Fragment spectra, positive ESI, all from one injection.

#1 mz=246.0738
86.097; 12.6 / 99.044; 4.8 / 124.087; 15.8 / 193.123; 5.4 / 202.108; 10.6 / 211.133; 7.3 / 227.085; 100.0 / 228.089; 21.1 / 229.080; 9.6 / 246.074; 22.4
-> Composition C11H13NNaO4+; not identified further. This ion alone may not settle the call. Some main peaks are unassigned, so the spectrum may be mixed. Retention 142 s.

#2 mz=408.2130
70.065; 23.3 C4H8N+ / 72.081; 25.0 C4H10N+ / 84.081; 28.7 C5H10N+ / 86.097; 100.0 C5H12N+ / 116.071; 14.2 C5H10NO2+ / 120.081; 47.3 C8H10N+ / 129.103; 13.5 C6H13N2O+ / 136.076; 23.6 C8H10NO+ / 233.165; 22.8 C14H21N2O+ / 278.161; 15.1
-> [M+H]+ of C20H29N3O6; a weak lead is Leu-Glu-Phe, CC(C)CC(N)C(=O)NC(CCC(=O)O)C(=O)NC(Cc1ccccc1)C(=O)O or something close to it. Retention 136 s.

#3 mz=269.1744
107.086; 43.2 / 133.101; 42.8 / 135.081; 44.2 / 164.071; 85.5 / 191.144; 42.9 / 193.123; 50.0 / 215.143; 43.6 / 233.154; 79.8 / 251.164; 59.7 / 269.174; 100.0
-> Mass differences fit H2O to 251.164, 2 H2O to 233.154, 3 H2O to 215.143. Fragments with one fitting formula: 135.081 C9H11O+, 133.101 C10H13+, 107.086 C8H11+. Retention 141 s.

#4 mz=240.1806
59.050; 68.9 C3H7O+ / 99.044; 8.4 C5H7O2+ / 103.075; 100.0 C5H11O2+ (piece *CCOCCOC) / 104.079; 6.2 / 123.081; 5.7 C8H11O+ / 126.055; 6.0 / 147.102; 13.1 C7H15O3+ (piece *CCOCCOCCOC) / 159.044; 15.5 / 180.066; 5.6 / 223.154; 11.9 C10H23O5+ loss of NH3
-> [M+NH4]+ of C10H22O5, probably Tetraglyme, COCCOCCOCCOCCOC. Retention 144 s.
Candidates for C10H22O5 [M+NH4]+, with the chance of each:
  Tetraglyme, COCCOCCOCCOCCOC: 0.77
  not listed: 0.23

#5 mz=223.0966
73.065; 7.8 C4H9O+ / 89.060; 10.9 C4H9O2+ / 101.060; 9.0 C5H9O2+ / 123.081; 10.8 C8H11O+ / 137.096; 9.3 C9H13O+ loss of C3H2O3 / 151.076; 9.0 C9H11O2+ loss of C3H4O2 / 155.975; 10.9 / 164.071; 28.3 / 200.973; 8.4 / 223.097; 100.0 C12H15O4+ precursor
-> C12H15O4+; most likely C12H14O4 as [M+H]+. No structure assigned. Retention 138 s.

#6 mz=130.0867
72.937; 12.0 / 74.024; 8.1 C2H4NO2+ loss of C4H8 / 77.999; 9.7 / 84.045; 100.0 C4H6NO+ loss of C2H6O / 84.081; 94.1 C5H10N+ loss of CH2O2 / 86.097; 37.2 C5H12N+ loss of CO2 / 87.004; 50.0 / 97.008; 14.7 / 113.964; 39.1 / 130.087; 57.1 C6H12NO2+ precursor
-> C6H12NO2+; most likely C6H11NO2 as [M+H]+. No structure assigned. Retention 129 s.

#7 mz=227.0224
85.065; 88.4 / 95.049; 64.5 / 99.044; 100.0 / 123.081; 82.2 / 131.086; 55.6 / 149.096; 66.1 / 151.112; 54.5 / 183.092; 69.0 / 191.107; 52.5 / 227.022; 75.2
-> Fragments with one fitting formula: 99.044 C5H7O2+, 95.049 C6H7O+, 85.065 C5H9O+. Retention 136 s.

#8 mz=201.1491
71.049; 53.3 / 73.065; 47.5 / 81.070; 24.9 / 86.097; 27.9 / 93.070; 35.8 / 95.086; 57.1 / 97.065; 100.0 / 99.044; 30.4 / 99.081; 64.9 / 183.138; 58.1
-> Mass differences fit H2O to 183.138. Fragments with one fitting formula: 99.081 C6H11O+, 99.044 C5H7O2+, 97.065 C6H9O+, 95.086 C7H11+, 81.070 C6H9+, 73.065 C4H9O+, 71.049 C4H7O+. Retention 137 s.

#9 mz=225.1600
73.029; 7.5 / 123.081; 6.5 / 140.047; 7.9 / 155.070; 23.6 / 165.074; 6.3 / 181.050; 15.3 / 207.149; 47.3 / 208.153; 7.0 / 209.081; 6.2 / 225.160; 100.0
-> C12H21N2O2+; most likely C12H20N2O2 as [M+H]+. No structure assigned. Retention 142 s.

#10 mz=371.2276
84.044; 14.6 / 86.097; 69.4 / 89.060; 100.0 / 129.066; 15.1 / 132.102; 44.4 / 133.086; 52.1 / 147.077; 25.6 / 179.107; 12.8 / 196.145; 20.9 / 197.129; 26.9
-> Fragments with one fitting formula: 147.077 C5H11N2O3+, 133.086 C6H13O3+, 132.102 C6H14NO2+, 129.066 C5H9N2O2+, 89.060 C4H9O2+, 86.097 C5H12N+, 84.044 C4H6NO+. Retention 143 s.

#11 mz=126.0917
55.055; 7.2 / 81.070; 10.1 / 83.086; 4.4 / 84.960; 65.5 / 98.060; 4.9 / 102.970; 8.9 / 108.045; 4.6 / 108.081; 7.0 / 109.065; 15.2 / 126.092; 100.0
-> Composition C7H12NO+; not identified further. Retention 137 s.

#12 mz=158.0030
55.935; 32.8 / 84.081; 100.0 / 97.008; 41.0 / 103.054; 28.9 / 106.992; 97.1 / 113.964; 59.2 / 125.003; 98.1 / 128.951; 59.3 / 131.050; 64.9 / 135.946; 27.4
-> Likely iron adduct ion: FeC5H10O2+. A better scan would help confirm this. Retention 142 s.

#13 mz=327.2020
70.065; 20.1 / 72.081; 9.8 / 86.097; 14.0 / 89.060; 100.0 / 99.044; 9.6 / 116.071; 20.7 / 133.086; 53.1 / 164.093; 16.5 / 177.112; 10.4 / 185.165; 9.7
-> Fragments with one fitting formula: 164.093 C7H10N5+, 133.086 C6H13O3+, 116.071 C5H10NO2+, 99.044 C5H7O2+, 89.060 C4H9O2+, 86.097 C5H12N+, 72.081 C4H10N+, 70.065 C4H8N+. Retention 134 s.

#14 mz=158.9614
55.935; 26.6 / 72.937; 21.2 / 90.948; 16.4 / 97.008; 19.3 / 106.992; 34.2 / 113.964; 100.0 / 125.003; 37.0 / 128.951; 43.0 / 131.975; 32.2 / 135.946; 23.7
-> Reads as inorganic or metal-containing ion. Retention 140 s.

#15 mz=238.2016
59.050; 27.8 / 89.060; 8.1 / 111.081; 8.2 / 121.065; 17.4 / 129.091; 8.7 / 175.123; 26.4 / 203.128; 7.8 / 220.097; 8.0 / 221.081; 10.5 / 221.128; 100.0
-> Ion formula probably C11H28NO4+. A better scan would help confirm this. Some main peaks are unassigned, so the spectrum may be mixed. Retention 131 s.

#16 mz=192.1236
59.050; 19.6 C3H7O+ / 73.065; 100.0 C4H9O+ / 74.068; 4.7 / 91.054; 3.3 / 102.055; 34.9 C4H8NO2+ loss of C4H10O2 / 105.070; 3.5 / 128.020; 3.0 / 133.102; 19.8 / 135.081; 3.1 / 170.973; 4.4
-> C8H18NO4+; most likely C8H17NO4 as [M+H]+. No structure assigned. Likely class: Carboxylic acids and derivatives. Retention 140 s.
Candidates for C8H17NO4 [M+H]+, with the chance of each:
  1-(1-methoxypropan-2-yloxy)propan-2-yl carbamate, COCC(C)OCC(C)OC(N)=O: 0.14
  2-(2-methoxypropoxy)propyl carbamate, COC(C)COC(C)COC(N)=O: 0.03
  not listed: 0.83

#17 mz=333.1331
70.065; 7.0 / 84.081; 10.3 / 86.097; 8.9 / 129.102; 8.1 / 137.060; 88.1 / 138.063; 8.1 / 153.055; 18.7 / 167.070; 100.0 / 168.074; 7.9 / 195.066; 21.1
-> The ion at 167.070 would be the monomer if this is a proton-bound dimer. Fragments with one fitting formula: 153.055 C8H9O3+, 137.060 C8H9O2+, 129.102 C6H13N2O+, 86.097 C5H12N+, 84.081 C5H10N+, 70.065 C4H8N+. Retention 131 s.

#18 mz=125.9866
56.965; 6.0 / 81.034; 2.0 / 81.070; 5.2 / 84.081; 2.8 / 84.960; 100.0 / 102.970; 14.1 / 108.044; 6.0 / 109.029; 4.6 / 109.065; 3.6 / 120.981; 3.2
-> Likely calcium adduct ion: CaC3H4NO2+. Retention 132 s.

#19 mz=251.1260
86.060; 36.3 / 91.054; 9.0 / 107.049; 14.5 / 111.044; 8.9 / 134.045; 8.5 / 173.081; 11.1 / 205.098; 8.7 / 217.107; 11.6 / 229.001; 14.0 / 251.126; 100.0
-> Fragments with one fitting formula: 173.081 C8H13O4+, 111.044 C6H7O2+, 107.049 C7H7O+, 91.054 C7H7+, 86.060 C4H8NO+. Retention 136 s.

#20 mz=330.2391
70.065; 8.5 C4H8N+ / 72.081; 60.4 C4H10N+ / 86.097; 100.0 C5H12N+ / 116.071; 8.4 C5H10NO2+ / 136.076; 15.2 C8H10NO+ / 137.079; 9.3 / 172.133; 10.1 C9H18NO2+ / 185.165; 82.0 C10H21N2O+ / 186.169; 10.3 / 213.160; 36.5 C11H21N2O2+
-> C16H32N3O4+; most likely C16H31N3O4 as [M+H]+. No structure assigned. Retention 143 s.
Candidates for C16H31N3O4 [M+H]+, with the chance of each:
  Leu-Val-Val, CC(C)CC(N)C(=O)NC(C(=O)NC(C(=O)O)C(C)C)C(C)C: 0.11
  Ile-Val-Val, CCC(C)C(N)C(=O)NC(C(=O)NC(C(=O)O)C(C)C)C(C)C: 0.05
  Val-Ile-Val, CCC(C)C(NC(=O)C(N)C(C)C)C(=O)NC(C(=O)O)C(C)C: 0.05
  Val-Leu-Val, CC(C)CC(NC(=O)C(N)C(C)C)C(=O)NC(C(=O)O)C(C)C: 0.03
  not listed: 0.76

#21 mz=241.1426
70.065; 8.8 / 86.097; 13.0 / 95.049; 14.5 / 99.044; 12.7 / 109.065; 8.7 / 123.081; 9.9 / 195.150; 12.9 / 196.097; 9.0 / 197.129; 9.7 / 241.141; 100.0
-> Fragments with one fitting formula: 123.081 C8H11O+, 109.065 C7H9O+, 99.044 C5H7O2+, 95.049 C6H7O+, 86.097 C5H12N+, 70.065 C4H8N+. Retention 135 s.

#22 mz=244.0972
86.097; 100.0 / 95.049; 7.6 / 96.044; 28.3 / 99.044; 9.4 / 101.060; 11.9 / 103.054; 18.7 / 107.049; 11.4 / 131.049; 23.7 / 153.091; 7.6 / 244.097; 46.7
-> Ion formula probably C14H14NO3+. Retention 136 s.

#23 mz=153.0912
72.937; 35.9 / 93.070; 75.2 C7H9+ loss of C2H4O2 / 95.049; 84.5 C6H7O+ loss of C3H6O / 107.086; 35.9 C8H11+ loss of CH2O2 / 111.081; 23.9 C7H11O+ loss of C2H2O / 113.964; 100.0 / 130.017; 18.0 / 131.975; 20.1 / 135.081; 57.2 C9H11O+ loss of H2O / 153.091; 39.6 C9H13O2+ precursor
-> Composition C9H13O2+; not identified further. Retention 129 s.

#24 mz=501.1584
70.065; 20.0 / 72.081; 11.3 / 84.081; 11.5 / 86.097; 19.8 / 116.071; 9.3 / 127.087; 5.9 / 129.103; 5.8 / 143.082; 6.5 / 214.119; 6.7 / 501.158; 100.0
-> Fragments with one fitting formula: 143.082 C6H11N2O2+, 129.103 C6H13N2O+, 127.087 C6H11N2O+, 116.071 C5H10NO2+, 86.097 C5H12N+, 84.081 C5H10N+, 72.081 C4H10N+, 70.065 C4H8N+. Retention 134 s.

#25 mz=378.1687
70.065; 50.4 C4H8N+ / 72.081; 21.2 C4H10N+ / 86.097; 68.1 C5H12N+ / 104.053; 17.4 C4H10NS+ / 116.071; 99.5 C5H10NO2+ / 120.081; 70.0 C8H10N+ / 201.124; 100.0 C9H17N2O3+ / 233.165; 16.7 C14H21N2O+ / 234.124; 19.2 C12H16N3O2+ / 235.107; 32.6 C12H15N2O3+
-> C15H28N3O6S+; most likely C15H27N3O6S as [M+H]+. No structure assigned. Likely class: Polypeptides. Retention 139 s.
Candidates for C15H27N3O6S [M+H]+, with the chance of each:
  Asp-Leu-Met, CSCCC(NC(=O)C(CC(C)C)NC(=O)C(N)CC(=O)O)C(=O)O: 0.10
  not listed: 0.90

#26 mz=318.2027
60.045; 11.0 C2H6NO+ / 72.081; 18.6 C4H10N+ / 86.097; 36.3 C5H12N+ / 87.055; 18.0 C3H7N2O+ / 114.092; 9.0 C6H12NO+ / 159.113; 88.6 C7H15N2O2+ / 173.129; 100.0 C8H17N2O2+ / 174.132; 7.3 / 187.108; 22.1 C8H15N2O3+ / 201.124; 19.4 C9H17N2O3+
-> [M+H]+ of C14H27N3O5; a weak lead is Ser-Val-Leu, CC(C)CC(NC(=O)C(NC(=O)C(N)CO)C(C)C)C(=O)O or something close to it. Likely class: Carboxylic acids and derivatives. Retention 128 s.
Candidates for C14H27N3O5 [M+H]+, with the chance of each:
  Ser-Val-Ile, CCC(C)C(NC(=O)C(NC(=O)C(N)CO)C(C)C)C(=O)O: 0.20
  Ser-Val-Leu, CC(C)CC(NC(=O)C(NC(=O)C(N)CO)C(C)C)C(=O)O: 0.15
  Ser-Leu-Val, CC(C)CC(NC(=O)C(N)CO)C(=O)NC(C(=O)O)C(C)C: 0.07
  not listed: 0.58

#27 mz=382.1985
70.065; 29.2 C4H8N+ / 84.081; 29.9 C5H10N+ / 86.097; 65.9 C5H12N+ / 110.071; 31.2 C5H8N3+ / 116.071; 15.9 C5H10NO2+ / 130.087; 15.2 C6H12NO2+ / 136.076; 15.7 C8H10NO+ / 173.129; 100.0 C8H17N2O2+ / 201.124; 15.4 C9H17N2O3+ / 251.150; 16.1
-> C18H28N3O6+; most likely C18H27N3O6 as [M+H]+. No structure assigned. Likely class: Polypeptides. Retention 136 s.
Candidates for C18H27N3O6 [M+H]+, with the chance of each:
  Ser-Leu-Tyr, CC(C)CC(NC(=O)C(N)CO)C(=O)NC(Cc1ccc(O)cc1)C(=O)O: 0.30
  Ser-Ile-Tyr, CCC(C)C(NC(=O)C(N)CO)C(=O)NC(Cc1ccc(O)cc1)C(=O)O: 0.12
  not listed: 0.58

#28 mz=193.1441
57.034; 7.1 C3H5O+ / 59.050; 100.0 C3H7O+ / 117.091; 5.3 C6H13O2+ loss of C3H8O2 / 120.081; 3.9 / 135.044; 6.3 / 138.067; 5.5 / 141.971; 5.4 / 142.979; 6.6 / 148.076; 3.5 / 170.973; 12.8
-> Ion formula probably C9H21O4+. Likely class: Organooxygen compounds. Retention 128 s.
Candidates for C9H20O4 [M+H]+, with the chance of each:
  2-[2-(2-hydroxypropoxy)propoxy]propan-1-ol, CC(O)COC(C)COC(C)CO: 0.16
  3-[3-(3-hydroxypropoxy)propoxy]propan-1-ol, OCCCOCCCOCCCO: 0.11
  not listed: 0.73

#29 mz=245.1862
86.097; 100.0 C5H12N+ / 95.049; 12.1 C6H7O+ / 99.044; 22.3 C5H7O2+ / 109.065; 8.1 C7H9O+ / 135.081; 12.3 C9H11O+ / 151.112; 7.0 C10H15O+ loss of C2H10N2O2 / 153.091; 10.4 C9H13O2+ loss of C3H12N2O / 169.123; 7.5 C10H17O2+ loss of C2H8N2O / 193.123; 9.2 / 211.133; 10.8
-> [M+H]+ of C12H24N2O3; a weak lead is Leucylleucine, CC(C)CC(N)C(=O)NC(CC(C)C)C(=O)O or something close to it. Likely class: Carboxylic acids and derivatives. Retention 132 s.
Candidates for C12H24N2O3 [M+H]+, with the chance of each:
  H-Leu-Ile-OH, CCC(C)C(NC(=O)C(N)CC(C)C)C(=O)O: 0.06
  Leucylleucine, CC(C)CC(N)C(=O)NC(CC(C)C)C(=O)O: 0.05
  not listed: 0.89

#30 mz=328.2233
70.065; 100.0 C4H8N+ / 72.081; 58.0 C4H10N+ / 86.097; 75.9 C5H12N+ / 118.086; 26.0 C5H12NO2+ / 169.134; 22.9 C9H17N2O+ / 183.150; 29.0 C10H19N2O+ / 185.165; 48.1 C10H21N2O+ / 211.144; 17.5 C11H19N2O2+ / 213.160; 23.7 C11H21N2O2+ / 215.139; 51.9 C10H19N2O3+
-> [M+H]+ of C16H29N3O4; a weak lead is CCC(C)C(NC(=O)C1CCCN1C(=O)C(N)C(C)C)C(=O)O or something close to it. Retention 140 s.
Candidates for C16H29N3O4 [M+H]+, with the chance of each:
  Ile-Pro-Val, CCC(C)C(N)C(=O)N1CCCC1C(=O)NC(C(=O)O)C(C)C: 0.28
  Leu-Pro-Val, CC(C)CC(N)C(=O)N1CCCC1C(=O)NC(C(=O)O)C(C)C: 0.10
  CCC(C)C(NC(=O)C1CCCN1C(=O)C(N)C(C)C)C(=O)O: 0.03
  not listed: 0.59

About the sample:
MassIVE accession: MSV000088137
